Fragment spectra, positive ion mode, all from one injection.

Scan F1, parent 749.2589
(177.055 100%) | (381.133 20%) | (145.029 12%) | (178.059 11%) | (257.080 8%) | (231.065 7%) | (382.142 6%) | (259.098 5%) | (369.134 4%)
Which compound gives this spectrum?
Tentative composition C43H41O12+. (p = 0.53). RT 312 s.
Peak assignments: m/z 145.029 C9H5O2+; m/z 177.055 C10H9O3+; m/z 231.065 C13H11O4+; m/z 257.080 C15H13O4+; m/z 259.098 C15H15O4+; m/z 381.133 C22H21O6+

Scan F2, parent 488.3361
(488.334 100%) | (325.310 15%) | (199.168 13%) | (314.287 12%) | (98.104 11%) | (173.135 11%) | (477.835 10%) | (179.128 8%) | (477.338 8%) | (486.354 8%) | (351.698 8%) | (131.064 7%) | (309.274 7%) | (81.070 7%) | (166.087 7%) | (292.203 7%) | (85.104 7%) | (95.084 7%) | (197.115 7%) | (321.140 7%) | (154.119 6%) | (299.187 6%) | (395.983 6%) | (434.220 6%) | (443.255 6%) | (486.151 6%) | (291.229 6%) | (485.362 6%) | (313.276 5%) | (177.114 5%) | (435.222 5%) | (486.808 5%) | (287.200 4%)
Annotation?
Tentative composition C27H47NNaO5+. Another ion of the same compound would help confirm this. RT 494 s.

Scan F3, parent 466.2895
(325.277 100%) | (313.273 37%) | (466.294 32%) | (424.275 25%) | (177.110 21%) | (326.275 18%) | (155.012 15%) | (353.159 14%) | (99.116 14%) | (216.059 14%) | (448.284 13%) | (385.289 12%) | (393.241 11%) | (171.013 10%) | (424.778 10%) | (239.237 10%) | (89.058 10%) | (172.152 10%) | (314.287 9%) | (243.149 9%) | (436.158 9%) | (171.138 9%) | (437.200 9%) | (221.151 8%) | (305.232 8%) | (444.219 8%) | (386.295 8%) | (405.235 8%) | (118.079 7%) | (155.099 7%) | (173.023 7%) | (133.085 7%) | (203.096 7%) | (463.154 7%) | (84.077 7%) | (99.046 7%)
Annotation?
Ion formula C22H45NO7P+; adduct and structure open. A better scan would help confirm this. RT 344 s.

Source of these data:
Sample origin: Homo sapiens
Instrument: maXis
Study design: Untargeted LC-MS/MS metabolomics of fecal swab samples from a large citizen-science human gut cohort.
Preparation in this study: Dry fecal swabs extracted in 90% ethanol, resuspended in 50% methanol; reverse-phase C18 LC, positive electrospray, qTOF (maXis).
Clinical group: unhealthy (not otherwise specified)
Extract: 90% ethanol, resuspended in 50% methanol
Material: feces
Study: AmericanGut3K dataset
